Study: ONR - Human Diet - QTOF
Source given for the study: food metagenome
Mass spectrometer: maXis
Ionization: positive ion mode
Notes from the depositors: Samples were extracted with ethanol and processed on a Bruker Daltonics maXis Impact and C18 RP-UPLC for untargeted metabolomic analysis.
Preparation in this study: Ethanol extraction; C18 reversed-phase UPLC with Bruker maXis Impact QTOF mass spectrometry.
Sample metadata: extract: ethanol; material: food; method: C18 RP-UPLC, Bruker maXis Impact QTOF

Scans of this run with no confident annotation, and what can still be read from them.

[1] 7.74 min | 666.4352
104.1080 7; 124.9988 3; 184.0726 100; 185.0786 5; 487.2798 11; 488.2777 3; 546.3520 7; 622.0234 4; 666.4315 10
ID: A weak lead: PC 25:1;O2, C33H64NO10P, [M+H]+.

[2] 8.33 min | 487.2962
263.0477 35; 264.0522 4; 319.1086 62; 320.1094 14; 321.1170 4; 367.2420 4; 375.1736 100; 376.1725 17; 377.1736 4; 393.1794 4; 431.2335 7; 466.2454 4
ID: Tentatively CC(C)(C)c1cc2c(c(C(C)(C)C)c1)OP(=O)(O)Oc1c(cc(C(C)(C)C)cc1C(C)(C)C)C2 (C29H43O4P, [M+H]+). Likely class: Organic phosphoric acids and derivatives.
Ranked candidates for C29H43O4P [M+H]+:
  53% CC(C)(C)c1cc2c(c(C(C)(C)C)c1)OP(=O)(O)Oc1c(cc(C(C)(C)C)cc1C(C)(C)C)C2
  4% CC(C)(C)c1ccc2c(C(C)(C)C)c1Cc1c(C(C)(C)C)ccc(c1C(C)(C)C)OP(=O)(O)O2
  4% COP1(=O)Oc2c(cc(C(C)(C)C)cc2C(C)(C)C)-c2cc(C(C)(C)C)cc(C(C)(C)C)c2O1
  4% CC(C)(C)c1cc2c(c(C(C)(C)C)c1)Cc1c(cc(C(C)(C)C)cc1C(C)(C)C)OP(=O)(O)O2
  35% not listed

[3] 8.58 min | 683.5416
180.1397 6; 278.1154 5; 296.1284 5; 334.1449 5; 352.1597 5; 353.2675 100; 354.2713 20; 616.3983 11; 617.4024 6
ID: Ion formula probably C38H76NaO8+. This scan alone may not settle the call.

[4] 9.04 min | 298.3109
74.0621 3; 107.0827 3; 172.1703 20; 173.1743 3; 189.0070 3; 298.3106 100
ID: C19H40NO+; most likely C19H39NO as [M+H]+. No structure assigned.
Ranked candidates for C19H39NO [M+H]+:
  36% N-(7-methyloctyl)decanamide, CCCCCCCCCC(=O)NCCCCCCC(C)C
  15% 8-methyl-N-(7-methyloctyl)nonanamide, CC(C)CCCCCCNC(=O)CCCCCCC(C)C
  13% N-nonyldecanamide, CCCCCCCCCNC(=O)CCCCCCCCC
  36% not listed

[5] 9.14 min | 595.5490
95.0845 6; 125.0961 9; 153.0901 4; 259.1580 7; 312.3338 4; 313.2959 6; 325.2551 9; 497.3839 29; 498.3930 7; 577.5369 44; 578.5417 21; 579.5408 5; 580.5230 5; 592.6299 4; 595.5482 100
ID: Losses from the precursor: H2O to 577.5369. By mass alone: 125.0961 C8H13O+. No confident formula. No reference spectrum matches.

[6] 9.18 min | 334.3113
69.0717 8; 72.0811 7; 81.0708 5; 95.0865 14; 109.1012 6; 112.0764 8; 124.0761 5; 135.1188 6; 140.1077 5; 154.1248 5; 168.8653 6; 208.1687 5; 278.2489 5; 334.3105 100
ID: Losses from the precursor: C4H8 to 278.2489. Ion formula probably C22H40NO+.

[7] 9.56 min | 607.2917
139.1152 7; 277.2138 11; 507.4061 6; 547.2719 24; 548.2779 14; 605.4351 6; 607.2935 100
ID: Losses from the precursor: C2H4O2 to 547.2719. Ranked ion formulas (unconfirmed): C30H48NaO9S+ 0.24. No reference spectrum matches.

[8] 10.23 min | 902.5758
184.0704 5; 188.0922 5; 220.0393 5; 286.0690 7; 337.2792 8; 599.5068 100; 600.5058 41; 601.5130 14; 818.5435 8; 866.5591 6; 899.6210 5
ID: Ion formula C47H85NO13P+; adduct and structure open.

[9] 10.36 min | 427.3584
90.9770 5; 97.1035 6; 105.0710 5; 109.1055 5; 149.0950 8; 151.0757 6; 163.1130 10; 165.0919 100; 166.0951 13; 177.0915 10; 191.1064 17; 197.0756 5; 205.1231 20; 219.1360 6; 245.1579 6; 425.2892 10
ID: Ion formula probably C29H47O2+. This scan alone may not settle the call.

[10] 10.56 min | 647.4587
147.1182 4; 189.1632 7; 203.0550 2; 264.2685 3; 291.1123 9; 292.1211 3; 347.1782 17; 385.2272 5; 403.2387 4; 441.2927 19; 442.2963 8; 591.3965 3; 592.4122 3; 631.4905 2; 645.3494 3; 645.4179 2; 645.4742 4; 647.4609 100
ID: Losses from the precursor: C4H8 to 591.3965. C42H64O3P+; most likely C42H63O3P as [M+H]+. No structure assigned. Likely class: Benzene and substituted derivatives. This scan alone may not settle the call.
Ranked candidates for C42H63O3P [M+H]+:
  15% Irgafos 168, CC(C)(C)c1ccc(OP(Oc2ccc(C(C)(C)C)cc2C(C)(C)C)Oc2ccc(C(C)(C)C)cc2C(C)(C)C)c(C(C)(C)C)c1
  5% tris(3,5-ditert-butylphenyl) phosphite, CC(C)(C)c1cc(OP(Oc2cc(C(C)(C)C)cc(C(C)(C)C)c2)Oc2cc(C(C)(C)C)cc(C(C)(C)C)c2)cc(C(C)(C)C)c1
  80% not listed

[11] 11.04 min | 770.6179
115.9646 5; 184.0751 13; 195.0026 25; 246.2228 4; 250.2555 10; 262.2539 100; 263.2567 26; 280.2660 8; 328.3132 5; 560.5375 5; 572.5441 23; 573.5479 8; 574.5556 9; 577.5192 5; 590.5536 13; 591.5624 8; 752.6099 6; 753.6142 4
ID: Losses from the precursor: C6H12O6 to 590.5536. C44H84NO9+; most likely C44H83NO9 as [M+H]+. No structure assigned. Likely class: Sphingolipids. This scan alone may not settle the call.

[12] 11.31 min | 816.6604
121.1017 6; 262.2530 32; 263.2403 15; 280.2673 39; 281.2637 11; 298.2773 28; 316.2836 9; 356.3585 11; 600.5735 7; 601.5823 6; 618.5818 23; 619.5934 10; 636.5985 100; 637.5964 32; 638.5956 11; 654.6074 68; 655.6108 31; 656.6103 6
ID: Losses from the precursor: C6H10O5 to 654.6074, C6H12O6 to 636.5985. Ion formula probably C46H90NO10+. This scan alone may not settle the call.

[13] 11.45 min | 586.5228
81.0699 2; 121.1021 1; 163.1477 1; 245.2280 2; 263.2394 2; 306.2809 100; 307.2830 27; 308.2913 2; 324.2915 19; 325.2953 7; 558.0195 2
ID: Ion formula probably C38H68NO3+. This scan alone may not settle the call.

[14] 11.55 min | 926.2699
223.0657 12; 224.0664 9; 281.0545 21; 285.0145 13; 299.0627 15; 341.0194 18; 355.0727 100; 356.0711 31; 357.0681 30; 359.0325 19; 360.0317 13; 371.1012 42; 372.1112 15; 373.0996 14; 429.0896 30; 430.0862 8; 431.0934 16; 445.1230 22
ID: No confident formula. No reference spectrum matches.

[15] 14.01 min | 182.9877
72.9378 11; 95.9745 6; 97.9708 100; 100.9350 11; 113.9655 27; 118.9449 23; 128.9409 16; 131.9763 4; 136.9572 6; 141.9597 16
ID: Likely inorganic or metal-containing ion.
